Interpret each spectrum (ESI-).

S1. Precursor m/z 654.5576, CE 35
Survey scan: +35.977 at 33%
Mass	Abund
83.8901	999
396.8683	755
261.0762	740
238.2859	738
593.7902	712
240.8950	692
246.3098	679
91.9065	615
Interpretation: Likely inorganic or metal-containing ion. RT 9.3 min.

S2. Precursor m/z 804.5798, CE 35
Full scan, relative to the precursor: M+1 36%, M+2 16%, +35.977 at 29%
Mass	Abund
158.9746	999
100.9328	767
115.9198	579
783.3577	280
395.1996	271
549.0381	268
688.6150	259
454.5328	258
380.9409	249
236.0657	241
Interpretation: Ion formula probably C42H82ClF3NO7-. This ion alone may not settle the call. RT 9.3 min.

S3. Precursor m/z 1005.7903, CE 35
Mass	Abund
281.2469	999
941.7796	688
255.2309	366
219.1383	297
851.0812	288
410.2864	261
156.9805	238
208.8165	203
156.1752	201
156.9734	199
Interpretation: Ion formula probably C67H105O6-. The spectrum may be mixed. RT 9.4 min.
Annotated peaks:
m/z 219.1383 C14H19O2-
m/z 255.2309 C16H31O2-
m/z 281.2469 C18H33O2-
m/z 941.7796 C66H101O3-

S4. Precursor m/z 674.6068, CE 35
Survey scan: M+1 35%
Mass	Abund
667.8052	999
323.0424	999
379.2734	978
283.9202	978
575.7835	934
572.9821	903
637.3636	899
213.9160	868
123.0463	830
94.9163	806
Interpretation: Ion formula probably C43H80NO4-. This ion alone may not settle the call. Some main peaks are unassigned, so the spectrum may be mixed. RT 9.4 min.

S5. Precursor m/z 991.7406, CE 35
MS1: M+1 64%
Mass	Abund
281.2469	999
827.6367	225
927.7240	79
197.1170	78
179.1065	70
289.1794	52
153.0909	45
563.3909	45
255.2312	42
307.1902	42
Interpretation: Ion formula probably C58H103O12-. RT 9.4 min.
Annotated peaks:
m/z 153.0909 C9H13O2-
m/z 179.1065 C11H15O2-
m/z 197.1170 C11H17O3-
m/z 255.2312 C16H31O2-
m/z 281.2469 C18H33O2-
m/z 289.1794 C18H25O3-
m/z 307.1902 C18H27O4-
m/z 563.3909 C33H55O7-
m/z 827.6367 C51H87O8-
m/z 927.7240 C57H99O9-

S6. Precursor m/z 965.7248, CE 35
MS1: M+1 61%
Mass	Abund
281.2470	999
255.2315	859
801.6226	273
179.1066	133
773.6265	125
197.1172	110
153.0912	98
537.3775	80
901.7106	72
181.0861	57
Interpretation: Ion formula probably C56H101O12-. RT 9.4 min.
Annotated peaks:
m/z 153.0912 C9H13O2-
m/z 179.1066 C11H15O2-
m/z 181.0861 C10H13O3-
m/z 197.1172 C11H17O3-
m/z 255.2315 C16H31O2-
m/z 281.2470 C18H33O2-
m/z 537.3775 C31H53O7-
m/z 773.6265 C48H85O7-
m/z 801.6226 C49H85O8-
m/z 901.7106 C55H97O9-

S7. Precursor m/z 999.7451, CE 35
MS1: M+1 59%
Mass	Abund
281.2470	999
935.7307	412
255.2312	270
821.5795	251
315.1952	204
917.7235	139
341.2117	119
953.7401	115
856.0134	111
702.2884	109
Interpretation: Neutral losses: CH2O2 to 953.7401, CH2O2 + H2O to 935.7307. No confident formula. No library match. RT 9.4 min.

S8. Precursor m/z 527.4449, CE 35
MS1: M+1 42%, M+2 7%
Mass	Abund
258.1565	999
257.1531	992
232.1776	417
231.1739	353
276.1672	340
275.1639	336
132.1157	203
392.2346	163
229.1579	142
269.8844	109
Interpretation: Likely formula C35H60O3 ([M-H]-, ion C35H59O3-). Some main peaks are unassigned, so the spectrum may be mixed. RT 9.4 min.

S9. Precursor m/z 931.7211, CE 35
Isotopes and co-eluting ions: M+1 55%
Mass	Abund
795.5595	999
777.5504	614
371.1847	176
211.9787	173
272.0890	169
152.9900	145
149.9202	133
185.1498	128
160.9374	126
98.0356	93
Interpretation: Ion formula probably C56H99O10-. This ion alone may not settle the call. Some main peaks are unassigned, so the spectrum may be mixed. RT 9.4 min.

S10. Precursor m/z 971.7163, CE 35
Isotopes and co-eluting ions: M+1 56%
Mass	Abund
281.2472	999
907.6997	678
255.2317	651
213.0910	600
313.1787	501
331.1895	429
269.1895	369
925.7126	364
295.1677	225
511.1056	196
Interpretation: Ion formula probably C56H100NaO11-. This ion alone may not settle the call. RT 9.5 min.
Annotated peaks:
m/z 255.2317 C16H31O2-
m/z 907.6997 C55H96NaO8-
m/z 925.7126 C55H98NaO9-

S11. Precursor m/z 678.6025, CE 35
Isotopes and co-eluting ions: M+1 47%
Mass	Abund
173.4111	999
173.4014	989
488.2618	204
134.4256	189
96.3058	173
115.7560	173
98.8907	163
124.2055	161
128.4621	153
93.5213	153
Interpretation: Ion formula probably C42H80NO5-. A better scan would help confirm this. Some main peaks are unassigned, so the spectrum may be mixed. RT 9.5 min.

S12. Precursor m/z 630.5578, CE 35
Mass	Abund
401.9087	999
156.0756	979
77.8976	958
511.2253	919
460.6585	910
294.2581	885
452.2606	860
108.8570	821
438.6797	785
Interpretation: Ion formula probably C38H77ClNO3-. This ion alone may not settle the call. Some main peaks are unassigned, so the spectrum may be mixed. RT 9.5 min.

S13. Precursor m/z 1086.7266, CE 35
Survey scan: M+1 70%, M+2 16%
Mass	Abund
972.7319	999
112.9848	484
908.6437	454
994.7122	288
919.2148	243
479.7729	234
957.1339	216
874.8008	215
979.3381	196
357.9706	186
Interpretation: Ion formula probably C56H105NNaO17-. This ion alone may not settle the call. RT 9.5 min.
Annotated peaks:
m/z 112.9848 C2H2NaO4-
m/z 908.6437 C49H91NNaO12-

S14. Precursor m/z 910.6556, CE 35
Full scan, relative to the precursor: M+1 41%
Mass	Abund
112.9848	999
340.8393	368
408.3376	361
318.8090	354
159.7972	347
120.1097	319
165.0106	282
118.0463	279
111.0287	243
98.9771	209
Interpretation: Ion formula probably C49H93NNaO12-. This ion alone may not settle the call. Some main peaks are unassigned, so the spectrum may be mixed. RT 9.5 min.

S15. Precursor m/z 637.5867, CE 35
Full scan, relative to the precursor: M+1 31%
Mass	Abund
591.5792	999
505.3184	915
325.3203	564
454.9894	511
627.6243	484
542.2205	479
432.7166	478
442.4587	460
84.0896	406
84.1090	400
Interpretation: Ion formula probably C39H77N2O4-. Some main peaks are unassigned, so the spectrum may be mixed. RT 9.5 min.

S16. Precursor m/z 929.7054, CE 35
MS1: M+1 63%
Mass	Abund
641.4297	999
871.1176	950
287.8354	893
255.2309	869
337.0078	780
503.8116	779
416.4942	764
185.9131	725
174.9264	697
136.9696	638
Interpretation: Ion formula probably C56H97O10-. This ion alone may not settle the call. Some main peaks are unassigned, so the spectrum may be mixed. RT 9.5 min.

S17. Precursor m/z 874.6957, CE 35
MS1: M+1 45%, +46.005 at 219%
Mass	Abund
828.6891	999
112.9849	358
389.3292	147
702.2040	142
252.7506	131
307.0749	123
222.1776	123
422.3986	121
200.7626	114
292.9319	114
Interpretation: Ion formula probably C49H96NO11-. A better scan would help confirm this. RT 9.5 min.
Annotated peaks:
m/z 422.3986 C27H52NO2-
m/z 828.6891 C48H94NO9-

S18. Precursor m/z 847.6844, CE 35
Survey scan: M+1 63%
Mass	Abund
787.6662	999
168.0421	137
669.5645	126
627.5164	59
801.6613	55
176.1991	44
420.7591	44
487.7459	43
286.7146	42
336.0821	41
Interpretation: A weak lead: SM 41:0;O2, C46H95N2O6P, [M+HCOO]-. RT 9.6 min.
Annotated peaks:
m/z 168.0421 C4H11NO4P-
m/z 787.6662 C45H92N2O6P-

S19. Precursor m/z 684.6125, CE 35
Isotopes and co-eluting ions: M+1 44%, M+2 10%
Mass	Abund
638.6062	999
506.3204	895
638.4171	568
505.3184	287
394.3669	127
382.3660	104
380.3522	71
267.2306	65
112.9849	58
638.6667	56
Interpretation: Ion formula C41H82NO6-; adduct and structure open. Some main peaks are unassigned, so the spectrum may be mixed. RT 9.6 min.

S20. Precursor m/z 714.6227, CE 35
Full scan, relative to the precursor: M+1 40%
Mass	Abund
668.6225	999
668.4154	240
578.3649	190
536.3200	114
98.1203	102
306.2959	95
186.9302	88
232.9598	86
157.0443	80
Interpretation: A weak lead: Cer 41:0;O4, C41H83NO5, [M+HCOO]-. RT 9.6 min.
Annotated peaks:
m/z 668.6225 C41H82NO5-

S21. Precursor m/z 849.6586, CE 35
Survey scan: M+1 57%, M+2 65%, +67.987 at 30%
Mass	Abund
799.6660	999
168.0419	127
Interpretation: A weak lead: SM 42:1;O2, C47H95N2O6P, [M+Cl]-. A better scan would help confirm this. RT 9.6 min.

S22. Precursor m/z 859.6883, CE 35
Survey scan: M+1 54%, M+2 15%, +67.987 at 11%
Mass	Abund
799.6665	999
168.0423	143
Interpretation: Likely formula C47H95N2O6P ([M+HCOO]-, ion C48H96N2O8P-). RT 9.7 min.
Annotated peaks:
m/z 168.0423 C4H11NO4P-
m/z 799.6665 C46H92N2O6P-

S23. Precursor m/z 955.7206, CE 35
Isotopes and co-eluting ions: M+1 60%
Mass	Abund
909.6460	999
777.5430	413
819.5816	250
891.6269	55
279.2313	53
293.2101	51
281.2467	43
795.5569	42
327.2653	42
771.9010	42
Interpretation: Ion formula probably C56H100NaO10-. This ion alone may not settle the call. Some main peaks are unassigned, so the spectrum may be mixed. RT 9.7 min.

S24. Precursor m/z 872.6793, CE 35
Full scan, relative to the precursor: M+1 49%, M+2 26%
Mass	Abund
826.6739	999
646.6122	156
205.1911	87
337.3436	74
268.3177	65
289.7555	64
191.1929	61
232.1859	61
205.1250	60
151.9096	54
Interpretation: Ion formula probably C49H94NO11-. A better scan would help confirm this. RT 9.7 min.
Annotated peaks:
m/z 337.3436 C23H45O-
m/z 646.6122 C42H80NO3-
m/z 826.6739 C48H92NO9-

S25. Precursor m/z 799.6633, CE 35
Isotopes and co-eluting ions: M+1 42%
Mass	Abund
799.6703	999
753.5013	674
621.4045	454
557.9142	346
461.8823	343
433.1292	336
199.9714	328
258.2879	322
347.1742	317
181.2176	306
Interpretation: Ion formula probably C46H92N2O6P-. This ion alone may not settle the call. Some main peaks are unassigned, so the spectrum may be mixed. RT 9.7 min.

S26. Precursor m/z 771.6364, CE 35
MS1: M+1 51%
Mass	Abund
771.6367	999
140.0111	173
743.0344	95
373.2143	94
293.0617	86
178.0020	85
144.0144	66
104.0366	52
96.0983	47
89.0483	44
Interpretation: A weak lead: PE-Cer 42:1;O2, C44H89N2O6P, [M-H]-. RT 9.7 min.
Annotated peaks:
m/z 140.0111 C2H7NO4P-
m/z 771.6367 precursor

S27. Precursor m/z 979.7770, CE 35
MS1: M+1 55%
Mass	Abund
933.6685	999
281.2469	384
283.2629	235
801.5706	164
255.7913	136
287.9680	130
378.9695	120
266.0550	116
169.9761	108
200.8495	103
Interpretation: Ion formula probably C65H103O6-. Some main peaks are unassigned, so the spectrum may be mixed. RT 9.7 min.

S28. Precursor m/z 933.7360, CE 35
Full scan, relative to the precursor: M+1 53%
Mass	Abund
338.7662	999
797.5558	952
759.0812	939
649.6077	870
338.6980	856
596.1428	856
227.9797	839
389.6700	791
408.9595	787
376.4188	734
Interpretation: Ion formula probably C56H101O10-. A better scan would help confirm this. Some main peaks are unassigned, so the spectrum may be mixed. RT 9.8 min.

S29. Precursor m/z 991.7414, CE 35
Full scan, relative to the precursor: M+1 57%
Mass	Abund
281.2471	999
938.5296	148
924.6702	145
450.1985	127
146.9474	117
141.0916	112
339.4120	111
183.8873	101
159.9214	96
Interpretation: Ion formula probably C58H103O12-. This ion alone may not settle the call. RT 9.8 min.
Annotated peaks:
m/z 141.0916 C8H13O2-
m/z 281.2471 C18H33O2-

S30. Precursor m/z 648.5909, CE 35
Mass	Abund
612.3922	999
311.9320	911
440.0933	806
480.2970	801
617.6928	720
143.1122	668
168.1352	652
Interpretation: Ion formula probably C41H78NO4-. This ion alone may not settle the call. Some main peaks are unassigned, so the spectrum may be mixed. The spectrum may be mixed. RT 9.8 min.

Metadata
Sample origin: Homo sapiens
Acquired on: Obitrap ID-X Tribrid
Sample: decomposition stage: Skeletonised; time: 872 days post-mortem; method: HILIC, negative ESI, metabolomics; material: tibial bone; clinical group: deceased body donor
Study: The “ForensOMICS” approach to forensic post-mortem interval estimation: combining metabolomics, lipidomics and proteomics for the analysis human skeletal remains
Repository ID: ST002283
